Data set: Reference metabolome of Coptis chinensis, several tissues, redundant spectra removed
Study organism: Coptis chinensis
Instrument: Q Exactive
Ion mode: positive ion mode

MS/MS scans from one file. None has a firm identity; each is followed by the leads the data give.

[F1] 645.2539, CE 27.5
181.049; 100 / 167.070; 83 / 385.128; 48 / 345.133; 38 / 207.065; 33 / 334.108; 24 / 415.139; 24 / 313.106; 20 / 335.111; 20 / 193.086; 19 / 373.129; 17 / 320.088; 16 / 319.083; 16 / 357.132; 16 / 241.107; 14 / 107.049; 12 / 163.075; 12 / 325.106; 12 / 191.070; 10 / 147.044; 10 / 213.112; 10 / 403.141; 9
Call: Best ion formula, uncertain: C33H41O13+. Class: Furanoid lignans. Confidence 0.88.
Assigned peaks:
  107.049 C7H7O+
  147.044 C9H7O2+
  163.075 C10H11O2+
  167.070 C9H11O3+
  181.049 C9H9O4+
  191.070 C11H11O3+
  193.086 C11H13O3+
  207.065 C11H11O4+
  213.112 C11H17O4+
  241.107 C12H17O5+
  313.106 C18H17O5+
  320.088 C16H16O7+•
  325.106 C19H17O5+
  345.133 C19H21O6+
  373.129 C20H21O7+
  385.128 C21H21O7+
  403.141 C21H23O8+
  415.139 C22H23O8+

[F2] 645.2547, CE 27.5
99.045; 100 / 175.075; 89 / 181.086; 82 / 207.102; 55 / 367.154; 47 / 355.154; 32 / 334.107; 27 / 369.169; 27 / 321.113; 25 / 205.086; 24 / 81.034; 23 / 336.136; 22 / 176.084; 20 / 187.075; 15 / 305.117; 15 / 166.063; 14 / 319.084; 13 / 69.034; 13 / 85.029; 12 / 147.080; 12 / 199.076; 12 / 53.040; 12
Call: [M+H-H2O]+ of C33H42O14; a weak lead is Woorenoside III, C=C(CCO)C(=O)OCC1OC(OCC=Cc2cc(OC)c3c(c2)C(CO)C(c2cc(OC)c(OC)c(OC)c2)O3)C(O)C(O)C1O or something close to it. Confidence 0.52.
Assigned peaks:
  53.040 C4H5+
  69.034 C4H5O+
  81.034 C5H5O+
  85.029 C4H5O2+
  99.045 C5H7O2+
  147.080 C10H11O+
  166.063 C9H10O3+•
  175.075 C11H11O2+
  176.084 C11H12O2+•
  181.086 C10H13O3+
  187.075 C12H11O2+
  199.076 C13H11O2+
  205.086 C12H13O3+
  207.102 C12H15O3+
  305.117 C20H17O3+
  321.113 C20H17O4+
  336.136 C21H20O4+•
  355.154 C21H23O5+
  367.154 C22H23O5+
  369.169 C22H25O5+

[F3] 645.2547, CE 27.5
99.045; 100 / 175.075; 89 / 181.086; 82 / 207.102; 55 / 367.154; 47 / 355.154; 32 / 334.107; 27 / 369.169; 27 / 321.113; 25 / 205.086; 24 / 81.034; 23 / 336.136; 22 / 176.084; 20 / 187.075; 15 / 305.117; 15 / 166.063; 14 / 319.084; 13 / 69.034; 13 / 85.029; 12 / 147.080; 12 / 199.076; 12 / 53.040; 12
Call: [M+H-H2O]+ of C33H42O14; a weak lead is Woorenoside III, C=C(CCO)C(=O)OCC1OC(OCC=Cc2cc(OC)c3c(c2)C(CO)C(c2cc(OC)c(OC)c(OC)c2)O3)C(O)C(O)C1O or something close to it. Confidence 0.52.
Assigned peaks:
  53.040 C4H5+
  69.034 C4H5O+
  81.034 C5H5O+
  85.029 C4H5O2+
  99.045 C5H7O2+
  147.080 C10H11O+
  166.063 C9H10O3+•
  175.075 C11H11O2+
  176.084 C11H12O2+•
  181.086 C10H13O3+
  187.075 C12H11O2+
  199.076 C13H11O2+
  205.086 C12H13O3+
  207.102 C12H15O3+
  305.117 C20H17O3+
  321.113 C20H17O4+
  336.136 C21H20O4+•
  355.154 C21H23O5+
  367.154 C22H23O5+
  369.169 C22H25O5+

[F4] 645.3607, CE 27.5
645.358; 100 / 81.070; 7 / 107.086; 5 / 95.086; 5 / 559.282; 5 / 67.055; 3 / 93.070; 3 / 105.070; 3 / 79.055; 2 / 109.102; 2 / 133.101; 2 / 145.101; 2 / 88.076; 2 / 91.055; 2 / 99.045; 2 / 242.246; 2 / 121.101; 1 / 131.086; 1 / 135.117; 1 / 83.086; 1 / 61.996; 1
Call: By mass alone: 145.101 C11H13+, 135.117 C10H15+, 133.101 C10H13+, 131.086 C10H11+, 121.101 C9H13+, 109.102 C8H13+, 107.086 C8H11+, 105.070 C8H9+, 99.045 C5H7O2+, 95.086 C7H11+, 93.070 C7H9+, 91.055 C7H7+, 88.076 C4H10NO+, 83.086 C6H11+, 81.070 C6H9+. Commonly read as 91.055 (benzyl or tropylium), though other structures fit.

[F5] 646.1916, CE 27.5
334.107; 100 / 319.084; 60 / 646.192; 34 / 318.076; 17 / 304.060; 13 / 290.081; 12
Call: Tentative formulas, best first: C34H32NO12+ (100% of fragment height). Assuming C34H32NO12+: fragment formulas: 334.107 C20H16NO4+, 318.076 C19H12NO4+, 304.060 C18H10NO4+, 290.081 C18H12NO3+.

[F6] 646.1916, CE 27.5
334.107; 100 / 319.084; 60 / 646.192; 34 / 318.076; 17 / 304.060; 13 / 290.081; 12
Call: Tentative formulas, best first: C34H32NO12+ (100% of fragment height). Assuming C34H32NO12+: assigned ions: 334.107 C20H16NO4+, 318.076 C19H12NO4+, 304.060 C18H10NO4+, 290.081 C18H12NO3+.

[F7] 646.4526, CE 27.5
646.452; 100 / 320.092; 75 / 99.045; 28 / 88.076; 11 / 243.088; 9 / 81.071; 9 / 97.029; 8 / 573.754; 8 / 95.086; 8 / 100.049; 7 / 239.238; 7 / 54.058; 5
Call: By mass alone: 99.045 C5H7O2+, 97.029 C5H5O2+, 95.086 C7H11+, 88.076 C4H10NO+, 81.071 C6H9+.

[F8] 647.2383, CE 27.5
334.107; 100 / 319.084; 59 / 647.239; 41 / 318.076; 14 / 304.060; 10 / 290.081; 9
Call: Tentative formulas, best first: C38H35N2O8+ (100% of fragment height).

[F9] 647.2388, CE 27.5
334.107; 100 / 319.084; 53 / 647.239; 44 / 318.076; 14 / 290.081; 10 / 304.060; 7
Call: Tentative formulas, best first: C38H35N2O8+ (100% of fragment height).

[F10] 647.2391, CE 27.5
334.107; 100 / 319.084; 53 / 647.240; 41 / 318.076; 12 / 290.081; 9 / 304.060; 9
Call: Tentative formulas, best first: C38H35N2O8+ (100% of fragment height).

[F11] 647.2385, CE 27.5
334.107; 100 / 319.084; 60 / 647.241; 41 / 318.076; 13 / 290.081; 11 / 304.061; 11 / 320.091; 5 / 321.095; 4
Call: Tentative formulas, best first: C38H35N2O8+ (91% of fragment height).

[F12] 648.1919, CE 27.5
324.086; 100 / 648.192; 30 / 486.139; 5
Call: Best ion formula, uncertain: C30H34NO15+. Confidence 0.83.
Assigned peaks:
  324.086 C18H14NO5+
  486.139 C24H24NO10+
  648.192 C30H34NO15+ (precursor)

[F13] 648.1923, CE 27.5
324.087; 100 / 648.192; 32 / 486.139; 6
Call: Best ion formula, uncertain: C30H34NO15+. Confidence 0.83.
Assigned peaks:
  324.087 C18H14NO5+
  486.139 C24H24NO10+
  648.192 C30H34NO15+ (precursor)

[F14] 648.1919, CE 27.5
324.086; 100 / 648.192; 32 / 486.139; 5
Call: Best ion formula, uncertain: C30H34NO15+. Confidence 0.83.
Assigned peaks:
  324.086 C18H14NO5+
  486.139 C24H24NO10+
  648.192 C30H34NO15+ (precursor)

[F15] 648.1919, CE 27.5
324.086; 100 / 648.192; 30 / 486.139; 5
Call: Best ion formula, uncertain: C30H34NO15+. Confidence 0.83.
Assigned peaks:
  324.086 C18H14NO5+
  486.139 C24H24NO10+
  648.192 C30H34NO15+ (precursor)

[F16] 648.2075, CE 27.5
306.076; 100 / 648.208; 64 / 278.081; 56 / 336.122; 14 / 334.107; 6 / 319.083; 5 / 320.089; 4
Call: Tentative formulas, best first: C34H34NO12+ (96% of fragment height). Assuming C34H34NO12+: main product ions: 336.122 C20H18NO4+, 334.107 C20H16NO4+, 306.076 C18H12NO4+, 278.081 C17H12NO3+.

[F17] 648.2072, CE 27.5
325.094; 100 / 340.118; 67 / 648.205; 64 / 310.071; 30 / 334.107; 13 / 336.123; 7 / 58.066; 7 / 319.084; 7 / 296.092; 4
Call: Tentative formulas, best first: C34H34NO12+ (89% of fragment height). Assuming C34H34NO12+: fragment formulas: 340.118 C19H18NO5+, 336.123 C20H18NO4+, 334.107 C20H16NO4+, 310.071 C17H12NO5+, 296.092 C17H14NO4+, 58.066 C3H8N+.

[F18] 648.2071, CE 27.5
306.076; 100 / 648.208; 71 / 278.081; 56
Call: Tentative formulas, best first: C34H34NO12+ (100% of fragment height). Assuming C34H34NO12+: peaks explained: 306.076 C18H12NO4+, 278.081 C17H12NO3+.

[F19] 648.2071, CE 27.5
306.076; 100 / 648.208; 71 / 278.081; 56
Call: Tentative formulas, best first: C34H34NO12+ (100% of fragment height). Assuming C34H34NO12+: peaks explained: 306.076 C18H12NO4+, 278.081 C17H12NO3+.

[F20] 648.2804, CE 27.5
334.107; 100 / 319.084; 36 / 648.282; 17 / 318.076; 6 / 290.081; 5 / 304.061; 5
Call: Tentative formulas, best first: C36H42NO10+ (100% of fragment height).

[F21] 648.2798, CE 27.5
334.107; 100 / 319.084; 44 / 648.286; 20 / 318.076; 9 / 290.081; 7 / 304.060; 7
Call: Tentative formulas, best first: C36H42NO10+ (100% of fragment height).

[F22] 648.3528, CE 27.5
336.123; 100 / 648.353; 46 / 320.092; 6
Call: Tentative formulas, best first: C38H50NO8+ (100% of fragment height). Top candidate: [M+H]+ of C38H49NO8. Assuming C38H50NO8+: fragment formulas: 336.123 C20H18NO4+, 320.092 C19H14NO4+.
